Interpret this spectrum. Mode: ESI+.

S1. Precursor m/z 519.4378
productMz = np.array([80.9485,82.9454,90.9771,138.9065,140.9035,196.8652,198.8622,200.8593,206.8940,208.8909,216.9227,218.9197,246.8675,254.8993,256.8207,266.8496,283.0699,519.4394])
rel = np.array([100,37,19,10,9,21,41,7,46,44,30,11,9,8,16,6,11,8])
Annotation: The ion is C31H60NaO4+. Another ion of the same compound would help confirm this. Much of the strong signal is not assigned to this ion. Observed at 0.9 min.

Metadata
Sample origin: Mus musculus
Mass spectrometer: Q Exactive Plus
Strain: Neuro-2a
Treatment: acetamiprid
Material: cells
Title: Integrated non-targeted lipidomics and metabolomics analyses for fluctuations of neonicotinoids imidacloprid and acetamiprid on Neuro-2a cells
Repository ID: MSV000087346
